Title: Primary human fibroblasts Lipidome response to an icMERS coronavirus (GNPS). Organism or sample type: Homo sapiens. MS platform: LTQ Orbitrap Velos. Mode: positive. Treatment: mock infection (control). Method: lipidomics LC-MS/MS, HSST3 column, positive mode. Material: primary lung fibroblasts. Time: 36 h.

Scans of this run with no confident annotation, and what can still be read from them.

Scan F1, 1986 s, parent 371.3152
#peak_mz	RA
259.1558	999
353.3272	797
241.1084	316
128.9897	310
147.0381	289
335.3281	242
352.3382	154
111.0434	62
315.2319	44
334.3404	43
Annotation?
Tentative composition C22H43O4+. A better scan would help confirm this. Some main peaks are unassigned, so the spectrum may be mixed.

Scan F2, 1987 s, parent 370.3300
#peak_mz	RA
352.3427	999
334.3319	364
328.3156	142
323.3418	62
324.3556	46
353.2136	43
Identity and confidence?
Composition C22H44NO3+; not identified further. A better scan would help confirm this. Some main peaks are unassigned, so the spectrum may be mixed.

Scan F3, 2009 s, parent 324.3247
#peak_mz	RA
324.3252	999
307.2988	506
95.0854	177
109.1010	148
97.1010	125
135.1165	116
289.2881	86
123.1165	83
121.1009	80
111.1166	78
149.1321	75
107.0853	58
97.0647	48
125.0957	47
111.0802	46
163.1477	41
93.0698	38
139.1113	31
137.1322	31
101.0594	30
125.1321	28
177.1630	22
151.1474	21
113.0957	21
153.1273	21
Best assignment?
Tentative composition C21H42NO+.
Annotated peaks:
- 324.3252 = precursor
- 307.2988 = C21H39O+ (loss of NH3)
- 289.2881 = C21H37+ (loss of H2O + NH3)
- 177.1630 = C13H21+ (loss of C8H21NO)
- 163.1477 = C12H19+ (loss of C9H23NO)
- 153.1273 = C10H17O+ (loss of C11H25N)
- 151.1474 = C11H19+ (loss of C10H23NO)
- 149.1321 = C11H17+ (loss of C10H25NO)
- 139.1113 = C9H15O+ (loss of C12H27N)
- 137.1322 = C10H17+ (loss of C11H25NO)
- 135.1165 = C10H15+ (loss of C11H27NO)
- 125.1321 = C9H17+ (loss of C12H25NO)
- 125.0957 = C8H13O+ (loss of C13H29N)
- 123.1165 = C9H15+
- 121.1009 = C9H13+
- 113.0957 = C7H13O+
- 111.1166 = C8H15+
- 111.0802 = C7H11O+
- 109.1010 = C8H13+
- 107.0853 = C8H11+
- 97.1010 = C7H13+
- 97.0647 = C6H9O+
- 95.0854 = C7H11+
- 93.0698 = C7H9+
